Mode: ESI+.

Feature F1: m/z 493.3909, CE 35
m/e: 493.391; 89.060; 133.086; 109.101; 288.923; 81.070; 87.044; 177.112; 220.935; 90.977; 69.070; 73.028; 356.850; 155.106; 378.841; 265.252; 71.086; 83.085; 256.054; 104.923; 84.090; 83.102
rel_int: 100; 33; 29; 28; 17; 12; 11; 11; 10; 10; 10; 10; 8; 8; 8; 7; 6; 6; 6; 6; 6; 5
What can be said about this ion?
Ion formula probably C30H53O5+. Possibly formed in the source. The spectrum may be mixed. Elutes at 208 s.
Peak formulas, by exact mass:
  m/z 69.070 C5H9+
  m/z 71.086 C5H11+
  m/z 73.028 C3H5O2+
  m/z 81.070 C6H9+
  m/z 83.085 C6H11+
  m/z 87.044 C4H7O2+
  m/z 109.101 C8H13+
  m/z 155.106 C9H15O2+
  m/z 265.252 C18H33O+
  m/z 493.391 C30H53O5+ precursor

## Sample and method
Organism or sample type: Homo sapiens
Mass spectrometer: Obitrap ID-X Tribrid
Clinical group: deceased body donor
Time: 2-10 days (fresh, pre-placement)
Decomposition stage: Fresh
Material: tibial bone
Method: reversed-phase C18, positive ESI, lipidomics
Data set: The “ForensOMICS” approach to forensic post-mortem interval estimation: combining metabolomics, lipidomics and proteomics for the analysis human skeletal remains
